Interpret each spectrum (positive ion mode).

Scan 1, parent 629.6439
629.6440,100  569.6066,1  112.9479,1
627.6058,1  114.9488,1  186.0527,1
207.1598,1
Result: Likely inorganic or metal-containing ion. Eluted at 0.3 min.

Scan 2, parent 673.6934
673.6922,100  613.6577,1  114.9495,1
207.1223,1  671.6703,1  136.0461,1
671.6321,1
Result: Likely inorganic or metal-containing ion. Eluted at 0.3 min.

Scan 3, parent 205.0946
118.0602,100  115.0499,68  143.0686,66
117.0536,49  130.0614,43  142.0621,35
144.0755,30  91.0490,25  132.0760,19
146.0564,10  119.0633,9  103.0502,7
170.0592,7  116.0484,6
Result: Precursor loses C2H5NO2 to 130.0614. Low-mass fragments fit 116.0484 C8H6N+, 115.0499 C4H7N2O2+, 103.0502 C3H7N2O2+. Eluted at 0.7 min.

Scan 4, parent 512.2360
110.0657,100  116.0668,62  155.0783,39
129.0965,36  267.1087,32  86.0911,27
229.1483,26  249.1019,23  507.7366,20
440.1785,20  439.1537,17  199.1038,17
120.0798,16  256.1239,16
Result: Low-mass fragments fit 120.0798 C8H10N+. Possible markers: 120.0798 (phenylalanine immonium). Eluted at 2.8 min.

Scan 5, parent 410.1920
201.1218,100[C9H17N2O3+]  129.0977,26  136.0732,25
110.0678,15  182.0771,14[C4H12N3O5+]  86.0898,14
229.1529,14[C11H21N2O3+]  215.1330,10  120.0766,8[C3H10N3O2+]
382.2402,8  141.0992,8  186.1190,8
240.1314,8  226.1514,8
Result: Ion formula probably C19H28N3O7+. Eluted at 3.0 min.
Candidates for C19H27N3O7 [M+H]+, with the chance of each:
- Asp-Ile-Tyr, CCC(C)C(NC(=O)C(N)CC(=O)O)C(=O)NC(Cc1ccc(O)cc1)C(=O)O (0.05)
- Val-Glu-Tyr, CC(C)C(N)C(=O)NC(CCC(=O)O)C(=O)NC(Cc1ccc(O)cc1)C(=O)O (0.03)
- Asp-Leu-Tyr, CC(C)CC(NC(=O)C(N)CC(=O)O)C(=O)NC(Cc1ccc(O)cc1)C(=O)O (0.03)
- none of these (0.89)

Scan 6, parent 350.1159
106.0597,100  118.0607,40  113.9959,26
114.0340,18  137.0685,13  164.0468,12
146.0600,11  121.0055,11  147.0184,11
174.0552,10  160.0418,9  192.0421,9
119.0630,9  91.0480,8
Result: Composition C16H20N3O4S+; not identified further. Eluted at 3.0 min.

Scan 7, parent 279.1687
120.0771,100  103.0485,38  121.0761,10[C7H9N2+]
194.0779,8  124.0842,8  203.0802,7
226.1810,7  91.0470,7  197.0938,7
137.0911,7[C4H13N2O3+]  116.9046,7  86.0933,7
93.0645,6  108.0405,6
Result: Likely formula C15H22N2O3 ([M+H]+, ion C15H23N2O3+). Class: Carboxylic acids and derivatives. A better scan would help confirm this. Eluted at 3.2 min.

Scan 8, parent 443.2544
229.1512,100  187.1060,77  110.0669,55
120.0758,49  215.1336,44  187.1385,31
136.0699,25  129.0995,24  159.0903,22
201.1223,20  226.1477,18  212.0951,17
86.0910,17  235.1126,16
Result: No confident match or formula. Eluted at 3.2 min.

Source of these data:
Sample origin: Homo sapiens
MS platform: maXis
Preparation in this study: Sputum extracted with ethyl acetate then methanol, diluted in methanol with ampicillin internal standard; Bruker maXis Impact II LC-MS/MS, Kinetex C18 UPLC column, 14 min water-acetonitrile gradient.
Extract: ethyl acetate and methanol
Material: sputum
Method: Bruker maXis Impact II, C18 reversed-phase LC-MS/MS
Clinical group: cystic fibrosis
Data set: Longitudinal CF Sputum Samples
Repository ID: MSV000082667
